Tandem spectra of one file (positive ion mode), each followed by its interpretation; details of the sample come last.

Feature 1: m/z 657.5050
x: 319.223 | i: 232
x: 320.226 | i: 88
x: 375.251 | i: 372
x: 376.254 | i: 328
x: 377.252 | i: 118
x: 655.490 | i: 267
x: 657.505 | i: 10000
Best ion formula, uncertain: C39H70NaO6+. RT = 482 s

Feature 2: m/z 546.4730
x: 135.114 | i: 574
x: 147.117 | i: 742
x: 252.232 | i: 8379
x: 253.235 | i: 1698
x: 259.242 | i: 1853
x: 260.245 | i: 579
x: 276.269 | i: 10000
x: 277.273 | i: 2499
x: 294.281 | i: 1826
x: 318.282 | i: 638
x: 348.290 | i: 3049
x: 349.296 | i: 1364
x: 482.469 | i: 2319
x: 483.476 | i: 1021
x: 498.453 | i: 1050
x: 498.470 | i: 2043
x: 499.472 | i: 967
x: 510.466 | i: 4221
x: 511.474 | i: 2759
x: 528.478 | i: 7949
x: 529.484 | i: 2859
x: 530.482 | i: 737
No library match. No formula scored well. Neutral losses: CH4S to 498.470. Fragments with one fitting formula: 147.117 C11H15+. RT = 484 s

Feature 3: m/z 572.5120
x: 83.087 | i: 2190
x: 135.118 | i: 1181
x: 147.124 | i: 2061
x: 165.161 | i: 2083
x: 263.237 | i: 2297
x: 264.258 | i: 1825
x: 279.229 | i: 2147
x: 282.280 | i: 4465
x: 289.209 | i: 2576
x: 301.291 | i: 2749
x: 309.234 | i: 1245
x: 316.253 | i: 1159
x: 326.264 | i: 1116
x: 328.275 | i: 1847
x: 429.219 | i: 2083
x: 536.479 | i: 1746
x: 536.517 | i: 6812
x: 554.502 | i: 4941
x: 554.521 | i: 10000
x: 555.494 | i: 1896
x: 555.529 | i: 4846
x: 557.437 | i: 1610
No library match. No formula scored well. Neutral losses: H2O to 554.502. Fragments with one fitting formula: 147.124 C5H15N4O+, 135.118 C10H15+. RT = 503 s

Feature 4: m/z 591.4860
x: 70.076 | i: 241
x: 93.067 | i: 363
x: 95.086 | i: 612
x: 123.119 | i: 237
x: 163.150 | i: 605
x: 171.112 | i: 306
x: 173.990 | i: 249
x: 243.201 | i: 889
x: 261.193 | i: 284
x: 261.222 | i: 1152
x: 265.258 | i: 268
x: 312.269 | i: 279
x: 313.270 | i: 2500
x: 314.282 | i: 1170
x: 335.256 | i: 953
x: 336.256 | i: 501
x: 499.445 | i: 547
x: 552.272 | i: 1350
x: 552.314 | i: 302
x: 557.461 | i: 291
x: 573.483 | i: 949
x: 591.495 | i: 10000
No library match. No formula scored well. Fragments with one fitting formula: 95.086 C7H11+. RT = 489 s

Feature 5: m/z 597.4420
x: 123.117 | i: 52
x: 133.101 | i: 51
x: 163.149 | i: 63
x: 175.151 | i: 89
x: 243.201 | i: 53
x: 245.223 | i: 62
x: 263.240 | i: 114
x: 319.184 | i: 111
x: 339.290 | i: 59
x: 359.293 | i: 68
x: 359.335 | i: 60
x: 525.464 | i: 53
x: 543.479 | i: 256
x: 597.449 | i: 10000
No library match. No formula scored well. Fragments with one fitting formula: 163.149 C12H19+, 133.101 C10H13+, 123.117 C9H15+. RT = 473 s

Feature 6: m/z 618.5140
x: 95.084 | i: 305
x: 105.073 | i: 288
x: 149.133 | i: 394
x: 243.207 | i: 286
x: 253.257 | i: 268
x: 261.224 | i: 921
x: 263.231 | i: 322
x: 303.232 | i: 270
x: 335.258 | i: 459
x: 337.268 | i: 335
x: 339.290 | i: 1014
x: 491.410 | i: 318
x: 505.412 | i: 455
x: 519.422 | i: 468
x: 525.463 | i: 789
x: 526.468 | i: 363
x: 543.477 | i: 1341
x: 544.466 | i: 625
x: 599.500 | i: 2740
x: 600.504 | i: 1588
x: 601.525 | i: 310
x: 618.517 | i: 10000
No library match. No formula scored well. Neutral losses: H2O to 600.504. Fragments with one fitting formula: 149.133 C11H17+. RT = 475 s

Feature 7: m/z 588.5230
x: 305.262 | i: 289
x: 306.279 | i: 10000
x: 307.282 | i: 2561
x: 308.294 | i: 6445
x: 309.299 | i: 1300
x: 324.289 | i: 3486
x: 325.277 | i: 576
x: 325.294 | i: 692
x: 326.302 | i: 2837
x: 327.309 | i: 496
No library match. Tentative formulas, best first: C34H70NO6+ 0.22. RT = 499 s

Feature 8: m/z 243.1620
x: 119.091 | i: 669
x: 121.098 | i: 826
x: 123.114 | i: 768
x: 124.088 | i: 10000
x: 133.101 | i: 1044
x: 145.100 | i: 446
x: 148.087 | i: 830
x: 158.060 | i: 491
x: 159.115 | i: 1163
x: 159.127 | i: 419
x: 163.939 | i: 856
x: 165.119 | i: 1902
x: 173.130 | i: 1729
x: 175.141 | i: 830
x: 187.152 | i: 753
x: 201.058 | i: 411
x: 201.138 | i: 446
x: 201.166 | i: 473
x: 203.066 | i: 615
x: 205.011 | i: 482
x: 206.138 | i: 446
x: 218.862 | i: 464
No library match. No formula scored well. Fragments with one fitting formula: 148.087 C8H10N3+. RT = 499 s

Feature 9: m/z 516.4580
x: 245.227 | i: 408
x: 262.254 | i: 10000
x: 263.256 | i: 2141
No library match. Tentative formulas, best first: C37H58N+ 0.71. The first would be C37H57N as [M+H]+. RT = 495 s

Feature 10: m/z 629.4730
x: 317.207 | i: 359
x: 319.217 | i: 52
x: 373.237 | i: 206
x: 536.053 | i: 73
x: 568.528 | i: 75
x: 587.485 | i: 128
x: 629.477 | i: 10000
Best ion formula, uncertain: C37H66NaO6+. This scan alone may not settle the call. RT = 489 s

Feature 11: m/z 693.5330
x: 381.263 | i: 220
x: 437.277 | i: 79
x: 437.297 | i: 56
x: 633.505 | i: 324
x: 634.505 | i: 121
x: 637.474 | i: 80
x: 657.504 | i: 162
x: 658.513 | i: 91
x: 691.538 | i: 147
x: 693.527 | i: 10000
Likely inorganic or metal-containing ion. RT = 488 s

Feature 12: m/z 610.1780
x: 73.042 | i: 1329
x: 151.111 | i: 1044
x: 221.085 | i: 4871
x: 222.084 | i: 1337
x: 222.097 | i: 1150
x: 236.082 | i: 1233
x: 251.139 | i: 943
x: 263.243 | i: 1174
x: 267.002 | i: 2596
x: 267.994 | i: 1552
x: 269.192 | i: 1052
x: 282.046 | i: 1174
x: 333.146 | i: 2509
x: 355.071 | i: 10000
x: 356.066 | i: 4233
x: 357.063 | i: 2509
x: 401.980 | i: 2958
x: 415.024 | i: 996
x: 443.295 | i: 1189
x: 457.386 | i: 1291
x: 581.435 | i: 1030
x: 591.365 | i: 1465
Best ion formula, uncertain: C27H32NO15+. RT = 495 s

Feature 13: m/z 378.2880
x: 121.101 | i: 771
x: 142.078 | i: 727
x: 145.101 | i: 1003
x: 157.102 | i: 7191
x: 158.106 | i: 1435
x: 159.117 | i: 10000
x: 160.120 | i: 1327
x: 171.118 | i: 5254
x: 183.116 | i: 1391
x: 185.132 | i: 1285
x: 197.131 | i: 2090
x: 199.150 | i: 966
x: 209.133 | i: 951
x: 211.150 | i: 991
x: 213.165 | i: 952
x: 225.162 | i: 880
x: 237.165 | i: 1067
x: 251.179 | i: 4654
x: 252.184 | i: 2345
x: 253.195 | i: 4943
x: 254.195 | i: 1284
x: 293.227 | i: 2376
C27H37O+; most likely C27H40O3 as [M+H-2H2O]+. No structure assigned. The selected precursor is its M+1 isotope peak. RT = 473 s

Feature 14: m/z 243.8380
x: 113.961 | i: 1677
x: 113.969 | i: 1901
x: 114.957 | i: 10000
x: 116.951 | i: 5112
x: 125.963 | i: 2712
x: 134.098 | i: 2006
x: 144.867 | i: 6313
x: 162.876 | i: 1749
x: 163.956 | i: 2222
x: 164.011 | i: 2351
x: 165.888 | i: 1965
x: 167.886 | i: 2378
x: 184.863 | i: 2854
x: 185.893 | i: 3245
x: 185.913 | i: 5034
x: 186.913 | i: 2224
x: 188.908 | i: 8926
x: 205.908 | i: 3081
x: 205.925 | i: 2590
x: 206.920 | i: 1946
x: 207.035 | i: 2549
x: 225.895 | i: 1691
Likely inorganic or metal-containing ion. RT = 509 s

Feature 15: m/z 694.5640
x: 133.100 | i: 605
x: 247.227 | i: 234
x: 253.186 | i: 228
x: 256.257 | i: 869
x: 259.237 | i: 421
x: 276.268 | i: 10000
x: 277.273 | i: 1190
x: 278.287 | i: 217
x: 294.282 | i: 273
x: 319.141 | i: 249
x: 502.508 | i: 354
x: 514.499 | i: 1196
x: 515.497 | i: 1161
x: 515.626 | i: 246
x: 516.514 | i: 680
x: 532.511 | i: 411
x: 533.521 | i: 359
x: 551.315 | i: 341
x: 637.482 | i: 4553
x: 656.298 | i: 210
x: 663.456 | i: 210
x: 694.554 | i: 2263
Best ion formula, uncertain: C41H76NO7+. RT = 478 s

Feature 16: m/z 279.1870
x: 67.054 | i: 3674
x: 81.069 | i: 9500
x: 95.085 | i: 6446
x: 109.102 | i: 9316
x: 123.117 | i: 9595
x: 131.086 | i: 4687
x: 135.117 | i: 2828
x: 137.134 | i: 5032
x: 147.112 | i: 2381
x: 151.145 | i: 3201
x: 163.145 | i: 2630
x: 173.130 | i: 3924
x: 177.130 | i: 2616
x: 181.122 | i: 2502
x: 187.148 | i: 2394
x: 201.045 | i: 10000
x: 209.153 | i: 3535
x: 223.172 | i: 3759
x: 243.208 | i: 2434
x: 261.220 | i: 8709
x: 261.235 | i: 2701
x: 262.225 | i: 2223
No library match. No formula scored well. Fragments with one fitting formula: 135.117 C10H15+, 131.086 C10H11+, 123.117 C9H15+, 109.102 C8H13+. RT = 497 s

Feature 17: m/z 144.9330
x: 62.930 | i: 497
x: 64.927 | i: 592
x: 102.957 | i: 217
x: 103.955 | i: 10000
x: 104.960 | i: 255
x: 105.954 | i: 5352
Likely inorganic or metal-containing ion. RT = 506 s

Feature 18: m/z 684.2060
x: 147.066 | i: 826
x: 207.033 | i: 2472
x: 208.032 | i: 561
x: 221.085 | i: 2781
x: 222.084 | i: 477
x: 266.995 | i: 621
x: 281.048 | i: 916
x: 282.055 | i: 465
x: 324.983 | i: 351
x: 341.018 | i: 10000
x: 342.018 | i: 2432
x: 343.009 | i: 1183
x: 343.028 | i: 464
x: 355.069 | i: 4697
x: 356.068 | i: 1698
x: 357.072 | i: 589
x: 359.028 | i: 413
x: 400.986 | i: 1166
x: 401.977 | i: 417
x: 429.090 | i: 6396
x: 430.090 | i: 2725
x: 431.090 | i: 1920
Likely siloxane background ion. RT = 501 s

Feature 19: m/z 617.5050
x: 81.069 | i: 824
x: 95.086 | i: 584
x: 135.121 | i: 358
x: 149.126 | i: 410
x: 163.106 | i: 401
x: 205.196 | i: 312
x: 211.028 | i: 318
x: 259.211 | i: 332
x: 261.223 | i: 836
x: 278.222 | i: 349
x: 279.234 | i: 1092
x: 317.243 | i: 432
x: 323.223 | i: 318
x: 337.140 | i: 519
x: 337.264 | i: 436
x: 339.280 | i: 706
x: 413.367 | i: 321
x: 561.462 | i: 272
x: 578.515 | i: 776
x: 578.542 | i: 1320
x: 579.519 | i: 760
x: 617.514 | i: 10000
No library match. No formula scored well. Fragments with one fitting formula: 95.086 C7H11+. RT = 501 s

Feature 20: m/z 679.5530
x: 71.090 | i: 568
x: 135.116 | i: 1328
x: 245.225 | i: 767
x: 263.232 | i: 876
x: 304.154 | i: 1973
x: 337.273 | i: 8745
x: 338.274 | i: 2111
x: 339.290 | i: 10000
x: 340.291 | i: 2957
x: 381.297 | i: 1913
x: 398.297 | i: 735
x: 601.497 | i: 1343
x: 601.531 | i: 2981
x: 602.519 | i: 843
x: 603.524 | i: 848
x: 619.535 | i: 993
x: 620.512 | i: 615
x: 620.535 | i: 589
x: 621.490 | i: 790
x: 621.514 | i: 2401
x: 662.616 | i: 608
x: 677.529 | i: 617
Best ion formula, uncertain: C41H75O7+. This scan alone may not settle the call. RT = 487 s

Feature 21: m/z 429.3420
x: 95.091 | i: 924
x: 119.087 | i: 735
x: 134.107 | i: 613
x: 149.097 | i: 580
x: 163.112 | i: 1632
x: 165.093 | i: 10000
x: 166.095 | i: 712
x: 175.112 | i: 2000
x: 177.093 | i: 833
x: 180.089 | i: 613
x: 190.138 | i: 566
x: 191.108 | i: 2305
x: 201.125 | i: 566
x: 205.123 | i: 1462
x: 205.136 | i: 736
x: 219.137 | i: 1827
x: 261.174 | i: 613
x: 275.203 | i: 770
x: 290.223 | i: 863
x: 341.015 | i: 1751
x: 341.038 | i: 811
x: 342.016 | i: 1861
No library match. No formula scored well. Fragments with one fitting formula: 163.112 C11H15O+, 149.097 C10H13O+. RT = 480 s

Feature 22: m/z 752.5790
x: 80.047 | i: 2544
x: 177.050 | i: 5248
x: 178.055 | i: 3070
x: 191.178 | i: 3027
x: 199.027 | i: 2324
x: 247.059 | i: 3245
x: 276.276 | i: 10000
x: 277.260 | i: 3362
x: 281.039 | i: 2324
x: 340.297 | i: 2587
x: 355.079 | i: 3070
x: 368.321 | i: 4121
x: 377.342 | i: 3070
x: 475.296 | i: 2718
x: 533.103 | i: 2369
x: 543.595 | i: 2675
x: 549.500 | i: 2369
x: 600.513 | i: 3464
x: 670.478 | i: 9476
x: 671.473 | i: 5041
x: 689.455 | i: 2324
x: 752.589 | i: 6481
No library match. No formula scored well. Neutral losses: C8H13NO5 to 549.500. RT = 483 s

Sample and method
Sample origin: Lecanicillium psalliotae
Acquired on: Xevo TQ MS
Study design: Pure cultures of the hyperparasitic fungus Lecanicillium psalliotae were grown on different solid substrates (oats, brown rice, white rice, coffee) to compare their metabolite profiles. Runs include blanks and a pooled QC.
Sample: medium: oats; strain: H35
Study: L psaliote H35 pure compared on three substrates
Tags: Hyperparasite fungi
